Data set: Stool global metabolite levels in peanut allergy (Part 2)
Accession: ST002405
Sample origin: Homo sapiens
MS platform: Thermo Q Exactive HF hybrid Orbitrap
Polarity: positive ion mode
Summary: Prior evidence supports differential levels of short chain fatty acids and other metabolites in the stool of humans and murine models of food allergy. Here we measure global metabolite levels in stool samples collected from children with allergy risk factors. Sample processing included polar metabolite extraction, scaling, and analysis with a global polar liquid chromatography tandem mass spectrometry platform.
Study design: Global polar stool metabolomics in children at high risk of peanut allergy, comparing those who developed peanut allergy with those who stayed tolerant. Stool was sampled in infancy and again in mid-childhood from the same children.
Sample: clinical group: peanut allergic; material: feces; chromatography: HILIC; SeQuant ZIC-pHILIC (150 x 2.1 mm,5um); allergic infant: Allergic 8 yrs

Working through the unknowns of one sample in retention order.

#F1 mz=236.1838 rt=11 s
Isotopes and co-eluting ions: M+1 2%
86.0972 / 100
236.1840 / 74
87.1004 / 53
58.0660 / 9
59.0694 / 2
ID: Likely formula C14H22N2O ([M+H]+, ion C14H23N2O+). What was isolated is the M+1 isotope of that ion.

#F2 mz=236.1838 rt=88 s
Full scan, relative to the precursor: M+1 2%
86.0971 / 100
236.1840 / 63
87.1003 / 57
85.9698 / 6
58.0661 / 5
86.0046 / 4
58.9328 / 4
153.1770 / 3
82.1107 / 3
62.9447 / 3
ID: Likely formula C14H22N2O ([M+H]+, ion C14H23N2O+). What was isolated is the M+1 isotope of that ion.

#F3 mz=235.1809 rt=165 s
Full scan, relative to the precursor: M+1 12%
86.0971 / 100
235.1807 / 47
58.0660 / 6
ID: Likely formula C14H22N2O ([M+H]+, ion C14H23N2O+).
Peak assignments: 235.1807: C14H23N2O+ precursor; 86.0971: C5H12N+; 58.0660: C3H8N+

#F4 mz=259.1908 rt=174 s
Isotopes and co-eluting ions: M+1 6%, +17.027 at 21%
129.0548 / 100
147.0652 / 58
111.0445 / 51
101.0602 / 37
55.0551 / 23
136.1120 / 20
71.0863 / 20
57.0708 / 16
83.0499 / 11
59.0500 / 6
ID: [M+H]+ of C14H26O4; probably Mono(2-ethylhexyl) adipate, CCCCC(CC)COC(=O)CCCCC(=O)O or a near isomer. Likely class: Fatty Acyls.
Peak assignments: 147.0652: C6H11O4+; 129.0548: C6H9O3+; 111.0445: C6H7O2+; 101.0602: C5H9O2+; 83.0499: C5H7O+; 71.0863: C5H11+; 59.0500: C3H7O+; 57.0708: C4H9+; 55.0551: C4H7+
Possible structures for C14H26O4 [M+H]+ (probability): Mono(2-ethylhexyl) adipate, CCCCC(CC)COC(=O)CCCCC(=O)O 0.40; Diisobutyl adipate, CC(C)COC(=O)CCCCC(=O)OCC(C)C 0.04; other 0.56

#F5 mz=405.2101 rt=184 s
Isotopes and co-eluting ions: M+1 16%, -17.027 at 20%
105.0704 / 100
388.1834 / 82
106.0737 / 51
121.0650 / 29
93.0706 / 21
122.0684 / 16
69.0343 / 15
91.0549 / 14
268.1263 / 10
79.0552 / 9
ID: Likely formula C22H26O6 ([M+NH4]+, ion C22H30NO6+). What was isolated is the M+1 isotope of that ion.

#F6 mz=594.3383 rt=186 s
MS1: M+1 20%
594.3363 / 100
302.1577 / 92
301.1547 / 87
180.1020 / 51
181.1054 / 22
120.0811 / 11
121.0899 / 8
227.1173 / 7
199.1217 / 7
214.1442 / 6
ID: Ion formula C33H45N4O6+; adduct and structure open. Likely class: Tetrapyrroles and derivatives. What was isolated is the M+1 isotope of that ion.

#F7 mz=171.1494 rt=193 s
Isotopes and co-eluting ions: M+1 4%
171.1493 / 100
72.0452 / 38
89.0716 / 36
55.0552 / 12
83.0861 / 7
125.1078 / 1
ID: Likely formula C9H18N2O ([M+H]+, ion C9H19N2O+).
Peak assignments: 171.1493: C9H19N2O+ precursor; 89.0716: C3H9N2O+ loss of C6H10; 83.0861: C6H11+ loss of C3H8N2O; 72.0452: C3H6NO+ loss of C6H13N; 55.0552: C4H7+
Possible structures for C9H18N2O [M+H]+ (probability): 3-Cyclohexyl-1,1-dimethylurea, CN(C)C(=O)NC1CCCCC1 0.28; other 0.72

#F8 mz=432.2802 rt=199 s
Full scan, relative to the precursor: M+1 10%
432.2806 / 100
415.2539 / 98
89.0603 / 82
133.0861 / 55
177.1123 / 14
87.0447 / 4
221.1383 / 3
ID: [M+NH4]+ of C18H38O10, probably Nonaethylene glycol, OCCOCCOCCOCCOCCOCCOCCOCCOCCO.
Peak assignments: 432.2806: C18H42NO10+ precursor; 415.2539: C18H39O10+ loss of NH3; 177.1123: C8H17O4+ (*CCOCCOCCOCCO); 133.0861: C6H13O3+ (*CCOCCOCCO); 89.0603: C4H9O2+ (*CCOCCO); 87.0447: C4H7O2+
Possible structures for C18H38O10 [M+NH4]+ (probability): Nonaethylene glycol, OCCOCCOCCOCCOCCOCCOCCOCCOCCO 0.87; other 0.13

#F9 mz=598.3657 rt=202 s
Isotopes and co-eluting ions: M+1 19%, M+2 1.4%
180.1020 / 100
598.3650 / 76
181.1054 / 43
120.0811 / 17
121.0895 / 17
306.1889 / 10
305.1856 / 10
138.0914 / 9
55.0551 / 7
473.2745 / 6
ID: By mass alone: 120.0811 C8H10N+, 55.0551 C4H7+. Possible markers: 120.0811 (phenylalanine immonium).

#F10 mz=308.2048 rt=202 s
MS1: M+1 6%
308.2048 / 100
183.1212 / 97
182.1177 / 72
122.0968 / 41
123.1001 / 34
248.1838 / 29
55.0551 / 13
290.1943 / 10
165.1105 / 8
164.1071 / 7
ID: Mass differences fit H2O to 290.1943, C2H4O2 to 248.1838. By mass alone: 122.0968 C8H12N+, 55.0551 C4H7+.

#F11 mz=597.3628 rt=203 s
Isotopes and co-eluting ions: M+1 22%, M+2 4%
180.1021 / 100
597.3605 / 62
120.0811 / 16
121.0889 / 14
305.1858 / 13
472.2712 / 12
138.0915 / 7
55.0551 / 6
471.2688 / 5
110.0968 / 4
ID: By mass alone: 138.0915 C8H12NO+, 120.0811 C8H10N+, 55.0551 C4H7+. Possible markers: 120.0811 (phenylalanine immonium).

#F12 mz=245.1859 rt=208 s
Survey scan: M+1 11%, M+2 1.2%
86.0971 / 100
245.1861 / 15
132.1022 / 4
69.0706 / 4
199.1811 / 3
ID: Tentatively H-Leu-Ile-OH, CCC(C)C(NC(=O)C(N)CC(C)C)C(=O)O or a related isomer (C12H24N2O3, [M+H]+).
Peak assignments: 245.1861: C12H25N2O3+ precursor; 86.0971: C5H12N+
Possible structures for C12H24N2O3 [M+H]+ (probability): Isoleucylisoleucine, CCC(C)C(N)C(=O)NC(C(=O)O)C(C)CC 0.06; Leucylleucine, CC(C)CC(N)C(=O)NC(CC(C)C)C(=O)O 0.05; H-Leu-Ile-OH, CCC(C)C(NC(=O)C(N)CC(C)C)C(=O)O 0.05; H-Ile-Leu-OH, CCC(C)C(N)C(=O)NC(CC(C)C)C(=O)O 0.04; other 0.80

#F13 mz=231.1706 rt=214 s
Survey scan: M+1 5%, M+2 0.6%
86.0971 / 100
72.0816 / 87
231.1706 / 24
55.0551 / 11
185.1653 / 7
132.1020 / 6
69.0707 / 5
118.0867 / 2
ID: Tentatively ValylIsoleucine, CCC(C)C(NC(=O)C(N)C(C)C)C(=O)O or a related isomer (C11H22N2O3, [M+H]+).
Peak assignments: 231.1706: C11H23N2O3+ precursor; 185.1653: C10H21N2O+ loss of CH2O2; 132.1020: C6H14NO2+ loss of C5H9NO; 86.0971: C5H12N+; 72.0816: C4H10N+; 69.0707: C5H9+; 55.0551: C4H7+

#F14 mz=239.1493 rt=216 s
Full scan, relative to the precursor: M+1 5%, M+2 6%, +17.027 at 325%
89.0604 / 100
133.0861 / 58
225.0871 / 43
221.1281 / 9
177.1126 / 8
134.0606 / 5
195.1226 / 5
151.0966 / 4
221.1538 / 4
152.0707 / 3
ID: Tentatively pentaethylene glycol, OCCOCCOCCOCCOCCO or a related isomer (C10H22O6, [M+H]+). Likely class: Organooxygen compounds.
Peak assignments: 195.1226: C8H19O5+ loss of C2H4O; 177.1126: C8H17O4+ loss of C2H6O2; 151.0966: C6H15O4+ loss of C4H8O2; 133.0861: C6H13O3+; 89.0604: C4H9O2+
Possible structures for C10H22O6 [M+H]+ (probability): pentaethylene glycol, OCCOCCOCCOCCOCCO 0.47; other 0.53

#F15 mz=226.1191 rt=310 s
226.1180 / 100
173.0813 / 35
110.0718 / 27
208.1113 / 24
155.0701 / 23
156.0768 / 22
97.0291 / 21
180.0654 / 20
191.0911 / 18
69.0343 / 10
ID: Likely formula C10H15N3O3 ([M+H]+, ion C10H16N3O3+). A better scan would help confirm this. The spectrum may be mixed.
Peak assignments: 226.1180: C10H16N3O3+ precursor; 180.0654: C9H10NO3+ loss of CH6N2; 156.0768: C6H10N3O2+ loss of C4H6O; 155.0701: C8H11O3+ loss of C2H5N3; 110.0718: C5H8N3+; 97.0291: C5H5O2+; 69.0343: C4H5O+
Possible structures for C10H15N3O3 [M+H]+ (probability): CCC(=O)NC(Cc1cncn1C)C(=O)O (in silico) 0.17; other 0.83

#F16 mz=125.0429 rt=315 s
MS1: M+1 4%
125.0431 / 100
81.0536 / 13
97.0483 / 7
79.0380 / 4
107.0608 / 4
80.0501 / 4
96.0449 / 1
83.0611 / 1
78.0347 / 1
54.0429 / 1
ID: Ion formula C6H6NO2+; adduct and structure open. What was isolated is the M+1 isotope of that ion.

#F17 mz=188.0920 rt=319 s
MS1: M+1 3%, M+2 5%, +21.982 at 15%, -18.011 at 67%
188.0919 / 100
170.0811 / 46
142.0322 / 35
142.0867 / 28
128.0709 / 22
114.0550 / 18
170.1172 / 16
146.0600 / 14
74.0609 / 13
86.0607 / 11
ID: Likely formula C8H13NO4 ([M+H]+, ion C8H14NO4+).
Peak assignments: 188.0919: C8H14NO4+ precursor; 170.0811: C8H12NO3+ loss of H2O; 142.0867: C7H12NO2+ loss of CH2O2; 128.0709: C6H10NO2+ loss of C2H4O2; 114.0550: C5H8NO2+ loss of C3H6O2; 86.0607: C4H8NO+; 74.0609: C3H8NO+

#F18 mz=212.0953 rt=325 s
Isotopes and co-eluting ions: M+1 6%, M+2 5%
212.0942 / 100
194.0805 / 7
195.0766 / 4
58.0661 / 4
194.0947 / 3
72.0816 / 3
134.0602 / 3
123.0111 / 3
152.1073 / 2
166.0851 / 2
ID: Tentative composition C7H18NO4S+. The call may need more than this one scan.

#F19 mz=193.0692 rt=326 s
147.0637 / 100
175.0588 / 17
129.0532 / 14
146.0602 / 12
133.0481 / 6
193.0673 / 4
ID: Likely siloxane background ion.

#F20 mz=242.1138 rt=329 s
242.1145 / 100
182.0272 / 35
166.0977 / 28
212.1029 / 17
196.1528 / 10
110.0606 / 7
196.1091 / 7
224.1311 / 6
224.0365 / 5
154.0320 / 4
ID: Ion formula C10H16N3O4+; adduct and structure open. A better scan would help confirm this. The spectrum may be mixed.
Peak assignments: 242.1145: C10H16N3O4+ precursor; 212.1029: C9H14N3O3+ loss of CH2O; 196.1091: C9H14N3O2+ loss of CH2O2; 166.0977: C8H12N3O+ loss of C2H4O3; 110.0606: C6H8NO+

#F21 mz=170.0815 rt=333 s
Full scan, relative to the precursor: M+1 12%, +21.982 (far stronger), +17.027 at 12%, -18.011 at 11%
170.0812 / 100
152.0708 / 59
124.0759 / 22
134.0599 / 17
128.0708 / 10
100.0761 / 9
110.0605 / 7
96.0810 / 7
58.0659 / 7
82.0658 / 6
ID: Likely formula C8H11NO3 ([M+H]+, ion C8H12NO3+). A better scan would help confirm this.
Peak assignments: 170.0812: C8H12NO3+ precursor; 152.0708: C8H10NO2+ loss of H2O; 134.0599: C8H8NO+ loss of 2 H2O; 128.0708: C6H10NO2+ loss of C2H2O; 124.0759: C7H10NO+ loss of CH2O2; 110.0605: C6H8NO+ loss of C2H4O2; 100.0761: C5H10NO+ loss of C3H2O2; 96.0810: C6H10N+ loss of C2H2O3; 82.0658: C5H8N+ loss of C3H4O3; 58.0659: C3H8N+
Possible structures for C8H11NO3 [M+H]+ (probability): pyridoxine, Cc1ncc(CO)c(CO)c1O 0.18; 1-(2,3-dihydro-1,3-oxazol-2-yl)-4-hydroxypent-1-en-3-one, CC(O)C(=O)C=CC1NC=CO1 0.05; 1-(2-hydroxyethyl)-5-(hydroxymethyl)pyrrole-2-carbaldehyde, O=Cc1ccc(CO)n1CCO 0.03; other 0.74

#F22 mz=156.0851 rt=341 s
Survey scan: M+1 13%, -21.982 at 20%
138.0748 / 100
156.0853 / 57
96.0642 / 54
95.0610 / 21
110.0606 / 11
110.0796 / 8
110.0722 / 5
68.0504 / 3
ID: Ion formula C7H11N2O2+; adduct and structure open. What was isolated is the M+1 isotope of that ion.

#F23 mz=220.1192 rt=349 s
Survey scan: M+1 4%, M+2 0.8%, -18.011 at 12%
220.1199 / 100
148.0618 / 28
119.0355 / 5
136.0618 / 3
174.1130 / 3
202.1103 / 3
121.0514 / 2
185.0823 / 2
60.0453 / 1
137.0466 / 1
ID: Tentatively 3-ethyl-1-(7H-purin-6-yl)azetidin-3-ol, CCC1(O)CN(c2ncnc3nc[nH]c23)C1 or a related isomer (C10H13N5O, [M+H]+).
Peak assignments: 220.1199: C10H14N5O+ precursor; 185.0823: C10H9N4+ loss of H2O + NH3; 148.0618: C6H6N5+ loss of C4H8O; 136.0618: C5H6N5+ loss of C5H8O; 121.0514: C5H5N4+ loss of C5H9NO; 119.0355: C5H3N4+; 60.0453: C2H6NO+
Possible structures for C10H13N5O [M+H]+ (probability): Zeatin, CC(=CCNc1nc[nH]c2ncnc1-2)CO 0.30; 3-ethyl-1-(7H-purin-6-yl)azetidin-3-ol, CCC1(O)CN(c2ncnc3nc[nH]c23)C1 0.09; other 0.61

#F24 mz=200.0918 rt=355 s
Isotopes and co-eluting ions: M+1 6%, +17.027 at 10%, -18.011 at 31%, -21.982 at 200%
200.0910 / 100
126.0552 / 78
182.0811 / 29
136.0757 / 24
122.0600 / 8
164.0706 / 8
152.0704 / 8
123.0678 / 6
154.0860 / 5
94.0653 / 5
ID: Likely formula C9H13NO4 ([M+H]+, ion C9H14NO4+).
Peak assignments: 200.0910: C9H14NO4+ precursor; 182.0811: C9H12NO3+ loss of H2O; 164.0706: C9H10NO2+ loss of 2 H2O; 154.0860: C8H12NO2+ loss of CH2O2; 152.0704: C8H10NO2+ loss of CH4O2; 136.0757: C8H10NO+ loss of CH2O2 + H2O; 126.0552: C6H8NO2+ loss of C3H6O2; 122.0600: C7H8NO+ loss of C2H6O3; 94.0653: C6H8N+
Possible structures for C9H13NO4 [M+H]+ (probability): Cc1ncc(CO)c(C(O)CO)c1O (in silico) 0.15; 1-(3-hydroxy-6-methyl-2-pyridinyl)propane-1,2,3-triol, Cc1ccc(O)c(C(O)C(O)CO)n1 0.05; CC(=O)C1=CC(=O)CC(O)C(CO)N1 0.04; other 0.76

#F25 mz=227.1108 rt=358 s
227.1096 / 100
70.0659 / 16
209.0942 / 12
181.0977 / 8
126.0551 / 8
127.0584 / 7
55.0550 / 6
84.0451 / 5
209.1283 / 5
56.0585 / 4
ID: Ion formula C11H16NO4+; adduct and structure open. What was isolated is the M+1 isotope of that ion. The spectrum may be mixed.

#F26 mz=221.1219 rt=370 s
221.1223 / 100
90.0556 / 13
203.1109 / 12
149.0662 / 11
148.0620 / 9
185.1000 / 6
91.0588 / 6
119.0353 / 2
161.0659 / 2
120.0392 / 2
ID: Tentative composition C9H18NO5+. What was isolated is the M+1 isotope of that ion.

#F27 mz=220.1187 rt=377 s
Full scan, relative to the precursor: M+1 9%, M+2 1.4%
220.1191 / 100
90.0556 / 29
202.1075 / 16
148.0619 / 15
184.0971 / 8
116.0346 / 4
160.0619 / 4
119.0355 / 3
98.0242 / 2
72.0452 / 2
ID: [M+H]+ of C9H17NO5, probably pantothenic acid, CC(C)(CO)C(O)C(=O)NCCC(=O)O.
Peak assignments: 220.1191: C9H18NO5+ precursor; 202.1075: C9H16NO4+ loss of H2O; 184.0971: C9H14NO3+ loss of 2 H2O; 116.0346: C4H6NO3+ (*C(=O)NCCC(=O)O); 98.0242: C4H4NO2+; 90.0556: C3H8NO2+; 72.0452: C3H6NO+
Possible structures for C9H17NO5 [M+H]+ (probability): pantothenic acid, CC(C)(CO)C(O)C(=O)NCCC(=O)O 0.83; other 0.17

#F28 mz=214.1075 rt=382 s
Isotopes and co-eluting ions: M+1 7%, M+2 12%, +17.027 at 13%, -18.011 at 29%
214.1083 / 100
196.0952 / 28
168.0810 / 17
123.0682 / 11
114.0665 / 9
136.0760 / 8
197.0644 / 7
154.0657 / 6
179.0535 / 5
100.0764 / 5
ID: Ion formula C10H16NO4+; adduct and structure open. A better scan would help confirm this.

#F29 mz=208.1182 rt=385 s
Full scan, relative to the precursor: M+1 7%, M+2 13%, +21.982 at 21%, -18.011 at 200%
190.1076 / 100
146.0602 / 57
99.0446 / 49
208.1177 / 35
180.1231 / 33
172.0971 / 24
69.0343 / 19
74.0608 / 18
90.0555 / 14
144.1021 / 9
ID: Likely formula C8H17NO5 ([M+H]+, ion C8H18NO5+).
Peak assignments: 208.1177: C8H18NO5+ precursor; 190.1076: C8H16NO4+ loss of H2O; 180.1231: C7H18NO4+ loss of CO; 172.0971: C8H14NO3+ loss of 2 H2O; 144.1021: C7H14NO2+ loss of CH2O2 + H2O; 99.0446: C5H7O2+; 90.0555: C3H8NO2+; 74.0608: C3H8NO+; 69.0343: C4H5O+

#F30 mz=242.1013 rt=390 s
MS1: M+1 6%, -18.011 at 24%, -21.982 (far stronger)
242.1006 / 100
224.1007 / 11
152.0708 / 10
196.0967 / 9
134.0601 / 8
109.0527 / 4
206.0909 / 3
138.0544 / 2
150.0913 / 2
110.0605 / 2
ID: Tentative composition C9H17NNaO5+. A better scan would help confirm this.
Peak assignments: 242.1006: C9H17NNaO5+ precursor; 152.0708: C8H10NO2+ loss of CH7NaO3; 150.0913: C9H12NO+ loss of H5NaO4; 138.0544: C7H8NO2+; 134.0601: C8H8NO+; 110.0605: C6H8NO+; 109.0527: C6H7NO+•
